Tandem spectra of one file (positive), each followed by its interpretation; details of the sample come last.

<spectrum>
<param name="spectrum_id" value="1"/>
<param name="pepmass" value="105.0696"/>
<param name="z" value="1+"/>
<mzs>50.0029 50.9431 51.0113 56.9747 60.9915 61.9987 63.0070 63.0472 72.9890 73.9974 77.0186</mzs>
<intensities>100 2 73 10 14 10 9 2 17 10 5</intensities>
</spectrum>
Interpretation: Ion formula probably C8H9+. A better scan would help confirm this. Some main peaks are unassigned, so the spectrum may be mixed. tR 92 s.

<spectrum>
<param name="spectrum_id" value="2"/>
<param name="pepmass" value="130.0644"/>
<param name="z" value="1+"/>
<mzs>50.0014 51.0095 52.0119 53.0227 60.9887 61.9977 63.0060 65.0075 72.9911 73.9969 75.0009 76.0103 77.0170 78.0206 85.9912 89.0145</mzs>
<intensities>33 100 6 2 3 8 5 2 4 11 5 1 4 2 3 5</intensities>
<assignment>"C3N+ loss of C6H8" "" "" "" "" "" "" "" "" "" "" "" "" "" "" ""</assignment>
</spectrum>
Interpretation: [M+H]+ of C9H7N, probably Quinoline, c1ccc2ncccc2c1. tR 81 s.
Chance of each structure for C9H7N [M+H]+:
Quinoline, c1ccc2ncccc2c1 0.74
Isoquinoline, c1ccc2cnccc2c1 0.06
none of these 0.20

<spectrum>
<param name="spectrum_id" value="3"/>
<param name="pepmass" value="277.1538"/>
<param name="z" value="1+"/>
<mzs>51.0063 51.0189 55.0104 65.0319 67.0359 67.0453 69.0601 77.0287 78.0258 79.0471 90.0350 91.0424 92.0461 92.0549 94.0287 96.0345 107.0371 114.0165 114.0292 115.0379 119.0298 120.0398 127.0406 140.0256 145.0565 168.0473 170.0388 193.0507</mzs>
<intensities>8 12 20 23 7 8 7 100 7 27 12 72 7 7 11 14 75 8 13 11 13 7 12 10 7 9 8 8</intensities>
<assignment>"H3O3+" "" "" "" "" "" "" "" "" "" "C6H4N+ loss of C9H17NO3" "" "" "" "C5H4NO+ loss of C10H17NO2" "" "" "" "" "C5H7O3+ loss of C10H14N2" "" "" "" "" "" "" "" ""</assignment>
</spectrum>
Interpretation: C15H21N2O3+; most likely C15H20N2O3 as [M+H]+. No structure assigned. Likely class: Carboxylic acids and derivatives. A better scan would help confirm this. tR 71 s.
Chance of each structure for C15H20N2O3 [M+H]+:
Cyclo(Tyr-Leu), CC(C)CC1NC(=O)C(Cc2ccc(O)cc2)NC1=O 0.20
none of these 0.80

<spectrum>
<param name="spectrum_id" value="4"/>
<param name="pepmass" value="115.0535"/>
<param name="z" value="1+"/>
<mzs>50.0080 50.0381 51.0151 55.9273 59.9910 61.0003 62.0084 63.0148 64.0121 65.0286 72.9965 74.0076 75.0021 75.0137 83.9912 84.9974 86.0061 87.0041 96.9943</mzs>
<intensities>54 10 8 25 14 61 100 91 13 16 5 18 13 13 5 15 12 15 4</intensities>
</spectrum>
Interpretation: Ion formula probably C9H7+. Possibly formed in the source. Some main peaks are unassigned, so the spectrum may be mixed. tR 67 s.

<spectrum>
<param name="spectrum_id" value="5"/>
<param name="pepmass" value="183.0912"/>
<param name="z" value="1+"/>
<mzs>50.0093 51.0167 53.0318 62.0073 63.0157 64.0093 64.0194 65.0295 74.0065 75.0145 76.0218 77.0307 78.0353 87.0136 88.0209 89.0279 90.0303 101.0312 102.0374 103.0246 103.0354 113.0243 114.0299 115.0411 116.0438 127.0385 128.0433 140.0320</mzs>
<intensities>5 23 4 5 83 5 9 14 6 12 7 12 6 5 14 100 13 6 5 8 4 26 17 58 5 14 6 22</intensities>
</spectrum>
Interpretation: Ion formula probably C12H11N2+. A better scan would help confirm this. Some main peaks are unassigned, so the spectrum may be mixed. tR 69 s.

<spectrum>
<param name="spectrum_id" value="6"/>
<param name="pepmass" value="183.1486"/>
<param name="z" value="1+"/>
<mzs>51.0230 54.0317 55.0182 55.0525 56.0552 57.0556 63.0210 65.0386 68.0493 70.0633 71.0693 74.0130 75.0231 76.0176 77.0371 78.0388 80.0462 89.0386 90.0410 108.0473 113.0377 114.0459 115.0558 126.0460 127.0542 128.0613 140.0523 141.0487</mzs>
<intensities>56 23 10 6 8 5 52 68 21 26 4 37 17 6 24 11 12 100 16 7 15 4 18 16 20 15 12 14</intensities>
<assignment>"C4H3+ loss of C6H16N2O" "" "C3H3O+ loss of C7H16N2" "C4H7+ loss of C6H12N2O" "" "" "" "C5H5+ loss of C5H14N2O" "C4H6N+ loss of C6H13NO" "C4H8N+ loss of C6H11NO" "" "" "" "" "C6H5+ loss of C4H14N2O" "" "" "C7H5+ loss of C3H14N2O" "" "" "" "" "" "" "" "" "" ""</assignment>
</spectrum>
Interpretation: C10H19N2O+; most likely C10H18N2O as [M+H]+. No structure assigned. A better scan would help confirm this. tR 74 s.

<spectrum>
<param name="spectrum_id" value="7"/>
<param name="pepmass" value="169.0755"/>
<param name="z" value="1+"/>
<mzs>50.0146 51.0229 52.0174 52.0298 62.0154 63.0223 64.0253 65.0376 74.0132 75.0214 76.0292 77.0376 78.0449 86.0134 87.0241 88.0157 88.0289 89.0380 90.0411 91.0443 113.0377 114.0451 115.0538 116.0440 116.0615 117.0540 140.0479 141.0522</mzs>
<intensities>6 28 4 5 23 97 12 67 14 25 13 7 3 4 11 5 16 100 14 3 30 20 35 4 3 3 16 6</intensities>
<assignment>"" "C4H3+ loss of C7H6N2" "" "" "" "C5H3+ loss of C6H6N2" "" "C5H5+ loss of C6H4N2" "" "" "" "C6H5+ loss of C5H4N2" "" "" "" "" "" "C7H5+ loss of C4H4N2" "" "" "C9H5+ loss of C2H4N2" "" "C9H7+ loss of C2H2N2" "" "" "" "C10H6N+ loss of CH3N" ""</assignment>
</spectrum>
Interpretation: [M+H]+ of C11H8N2; best candidate, uncertain: Norharman, c1ccc2c(c1)[nH]c1cnccc12. tR 65 s.
Chance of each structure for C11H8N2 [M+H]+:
Norharman, c1ccc2c(c1)[nH]c1cnccc12 0.53
C1=Cc2c[nH]c3cccc(c23)C=N1 0.04
none of these 0.43

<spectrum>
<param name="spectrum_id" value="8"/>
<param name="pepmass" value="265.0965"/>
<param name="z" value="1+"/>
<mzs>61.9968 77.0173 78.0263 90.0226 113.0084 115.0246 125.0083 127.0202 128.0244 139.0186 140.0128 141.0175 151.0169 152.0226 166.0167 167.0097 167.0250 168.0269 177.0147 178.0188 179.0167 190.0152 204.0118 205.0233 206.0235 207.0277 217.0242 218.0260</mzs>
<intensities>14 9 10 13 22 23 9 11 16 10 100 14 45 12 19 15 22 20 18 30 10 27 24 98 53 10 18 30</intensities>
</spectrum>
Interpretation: Ion formula probably C16H13N2O2+. A better scan would help confirm this. Some main peaks are unassigned, so the spectrum may be mixed. tR 79 s.

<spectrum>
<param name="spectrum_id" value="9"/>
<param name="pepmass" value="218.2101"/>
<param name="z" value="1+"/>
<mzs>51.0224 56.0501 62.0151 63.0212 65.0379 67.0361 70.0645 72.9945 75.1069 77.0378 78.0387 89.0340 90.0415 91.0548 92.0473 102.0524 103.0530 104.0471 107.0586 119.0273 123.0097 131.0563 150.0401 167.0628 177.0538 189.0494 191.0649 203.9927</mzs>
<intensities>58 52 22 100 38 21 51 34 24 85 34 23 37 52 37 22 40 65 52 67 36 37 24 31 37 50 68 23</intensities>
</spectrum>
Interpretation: Ion formula probably C12H28NO2+. A better scan would help confirm this. Some main peaks are unassigned, so the spectrum may be mixed. tR 86 s.

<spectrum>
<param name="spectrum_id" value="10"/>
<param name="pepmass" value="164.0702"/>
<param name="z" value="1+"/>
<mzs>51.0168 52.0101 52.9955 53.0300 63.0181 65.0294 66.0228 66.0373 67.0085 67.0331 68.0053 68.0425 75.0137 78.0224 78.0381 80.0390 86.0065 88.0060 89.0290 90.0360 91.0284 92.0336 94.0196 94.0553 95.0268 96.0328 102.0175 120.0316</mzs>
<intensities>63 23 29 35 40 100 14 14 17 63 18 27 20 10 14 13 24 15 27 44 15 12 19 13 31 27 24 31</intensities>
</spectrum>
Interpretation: Ion formula probably C9H10NO2+. A better scan would help confirm this. Some main peaks are unassigned, so the spectrum may be mixed. tR 69 s.

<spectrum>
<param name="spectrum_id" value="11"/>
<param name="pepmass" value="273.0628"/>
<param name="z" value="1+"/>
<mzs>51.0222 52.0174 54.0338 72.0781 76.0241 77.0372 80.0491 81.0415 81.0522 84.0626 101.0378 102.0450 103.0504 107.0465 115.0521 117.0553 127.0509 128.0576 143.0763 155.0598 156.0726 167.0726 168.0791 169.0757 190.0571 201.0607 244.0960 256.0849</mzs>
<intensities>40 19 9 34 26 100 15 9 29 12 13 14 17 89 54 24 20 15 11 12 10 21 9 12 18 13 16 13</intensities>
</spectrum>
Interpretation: Small ions: 54.0338 C3H4N+, 52.0174 C3H2N+. tR 82 s.

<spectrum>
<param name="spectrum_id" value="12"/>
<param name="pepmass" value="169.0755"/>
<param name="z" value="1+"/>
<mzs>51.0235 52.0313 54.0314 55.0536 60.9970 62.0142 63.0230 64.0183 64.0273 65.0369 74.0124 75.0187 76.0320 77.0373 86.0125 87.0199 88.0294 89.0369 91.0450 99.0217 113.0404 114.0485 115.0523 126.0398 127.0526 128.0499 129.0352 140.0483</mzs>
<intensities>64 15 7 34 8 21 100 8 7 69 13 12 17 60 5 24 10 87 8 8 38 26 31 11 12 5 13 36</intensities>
<assignment>"C4H3+ loss of C7H6N2" "" "" "" "" "" "C5H3+ loss of C6H6N2" "C4H2N+ loss of C7H7N" "" "C5H5+ loss of C6H4N2" "" "" "" "C6H5+ loss of C5H4N2" "" "" "" "C7H5+ loss of C4H4N2" "" "" "" "" "C9H7+ loss of C2H2N2" "" "C10H7+ loss of CH2N2" "C9H6N+ loss of C2H3N" "" "C10H6N+ loss of CH3N"</assignment>
</spectrum>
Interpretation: [M+H]+ of C11H8N2; best candidate, uncertain: Norharman, c1ccc2c(c1)[nH]c1cnccc12. tR 94 s.
Chance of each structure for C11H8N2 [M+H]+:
Norharman, c1ccc2c(c1)[nH]c1cnccc12 0.51
C1=Cc2c[nH]c3cccc(c23)C=N1 0.04
none of these 0.45

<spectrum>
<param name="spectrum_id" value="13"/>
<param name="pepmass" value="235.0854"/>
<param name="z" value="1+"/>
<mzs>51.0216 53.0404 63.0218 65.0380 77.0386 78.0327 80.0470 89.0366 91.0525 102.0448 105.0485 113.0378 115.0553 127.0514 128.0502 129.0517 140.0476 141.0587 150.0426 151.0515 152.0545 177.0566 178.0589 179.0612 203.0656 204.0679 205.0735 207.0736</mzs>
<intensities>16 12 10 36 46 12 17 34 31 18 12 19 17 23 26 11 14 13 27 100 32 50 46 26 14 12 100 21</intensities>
<assignment>"C4H3+ loss of C11H8N2O" "" "C5H3+ loss of C10H8N2O" "C5H5+ loss of C10H6N2O" "C6H5+ loss of C9H6N2O" "C5H4N+ loss of C10H7NO" "" "" "C7H7+ loss of C8H4N2O" "" "" "C9H5+ loss of C6H6N2O" "C9H7+ loss of C6H4N2O" "" "C9H6N+ loss of C6H5NO" "" "C10H6N+ loss of C5H5NO" "" "" "" "" "" "" "C12H7N2+ loss of C3H4O" "" "" "C14H9N2+ loss of CH2O" ""</assignment>
</spectrum>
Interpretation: C15H11N2O+; most likely C15H10N2O as [M+H]+. No structure assigned. A better scan would help confirm this. tR 87 s.

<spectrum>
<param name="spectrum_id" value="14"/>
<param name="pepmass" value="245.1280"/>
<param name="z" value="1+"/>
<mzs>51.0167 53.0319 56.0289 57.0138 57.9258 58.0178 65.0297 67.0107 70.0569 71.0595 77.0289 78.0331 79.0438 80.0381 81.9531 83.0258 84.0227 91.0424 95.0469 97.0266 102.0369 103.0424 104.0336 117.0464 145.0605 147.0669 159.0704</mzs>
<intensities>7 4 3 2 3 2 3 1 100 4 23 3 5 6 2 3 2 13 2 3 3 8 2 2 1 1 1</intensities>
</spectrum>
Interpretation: Ion formula probably C14H17N2O2+. A better scan would help confirm this. Some main peaks are unassigned, so the spectrum may be mixed. tR 75 s.

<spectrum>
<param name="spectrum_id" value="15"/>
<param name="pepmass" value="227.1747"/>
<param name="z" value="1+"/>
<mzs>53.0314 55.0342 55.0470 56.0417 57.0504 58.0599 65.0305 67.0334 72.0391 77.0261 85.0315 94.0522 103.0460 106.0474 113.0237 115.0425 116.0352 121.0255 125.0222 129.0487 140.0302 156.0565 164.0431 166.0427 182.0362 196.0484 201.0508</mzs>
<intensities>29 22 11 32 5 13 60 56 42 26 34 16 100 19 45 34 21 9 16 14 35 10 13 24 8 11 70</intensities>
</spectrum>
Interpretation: Ion formula probably C12H23N2O2+. A better scan would help confirm this. Some main peaks are unassigned, so the spectrum may be mixed. tR 90 s.

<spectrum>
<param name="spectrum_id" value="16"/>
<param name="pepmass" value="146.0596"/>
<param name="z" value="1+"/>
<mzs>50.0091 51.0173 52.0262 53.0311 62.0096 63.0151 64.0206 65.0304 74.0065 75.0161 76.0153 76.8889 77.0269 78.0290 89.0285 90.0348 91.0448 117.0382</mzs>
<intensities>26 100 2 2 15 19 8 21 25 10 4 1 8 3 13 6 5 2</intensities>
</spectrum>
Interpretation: Composition C9H8NO+; not identified further. Some main peaks are unassigned, so the spectrum may be mixed. tR 68 s.

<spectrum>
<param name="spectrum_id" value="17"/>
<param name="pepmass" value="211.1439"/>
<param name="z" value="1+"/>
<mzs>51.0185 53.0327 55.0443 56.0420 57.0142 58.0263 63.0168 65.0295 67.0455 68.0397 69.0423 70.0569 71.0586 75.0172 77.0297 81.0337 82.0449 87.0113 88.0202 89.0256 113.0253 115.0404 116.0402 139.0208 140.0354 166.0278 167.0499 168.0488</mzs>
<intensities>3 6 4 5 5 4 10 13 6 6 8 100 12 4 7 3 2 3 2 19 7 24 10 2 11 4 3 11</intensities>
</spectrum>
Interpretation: Ion formula probably C11H19N2O2+. A better scan would help confirm this. Some main peaks are unassigned, so the spectrum may be mixed. tR 70 s.

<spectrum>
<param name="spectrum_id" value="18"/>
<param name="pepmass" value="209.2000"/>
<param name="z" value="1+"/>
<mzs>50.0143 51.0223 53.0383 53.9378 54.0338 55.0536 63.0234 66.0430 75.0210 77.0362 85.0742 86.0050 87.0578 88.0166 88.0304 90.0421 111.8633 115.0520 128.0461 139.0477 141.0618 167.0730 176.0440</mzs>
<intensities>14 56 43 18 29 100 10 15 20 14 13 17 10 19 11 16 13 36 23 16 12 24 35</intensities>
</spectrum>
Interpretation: Composition C13H25N2+; not identified further. A better scan would help confirm this. Some main peaks are unassigned, so the spectrum may be mixed. tR 95 s.

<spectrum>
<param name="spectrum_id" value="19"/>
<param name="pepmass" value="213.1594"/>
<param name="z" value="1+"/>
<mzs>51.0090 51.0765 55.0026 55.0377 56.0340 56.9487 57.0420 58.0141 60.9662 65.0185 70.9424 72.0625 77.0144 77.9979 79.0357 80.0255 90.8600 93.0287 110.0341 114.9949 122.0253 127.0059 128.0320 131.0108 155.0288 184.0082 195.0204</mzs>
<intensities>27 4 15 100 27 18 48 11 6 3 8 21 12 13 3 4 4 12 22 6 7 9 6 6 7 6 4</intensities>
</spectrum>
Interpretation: Ion formula probably C11H21N2O2+. A better scan would help confirm this. Some main peaks are unassigned, so the spectrum may be mixed. tR 79 s.

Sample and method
Organism: Antarctic bacteria
Instrument: Agilent QTOF
Medium: M2
Title: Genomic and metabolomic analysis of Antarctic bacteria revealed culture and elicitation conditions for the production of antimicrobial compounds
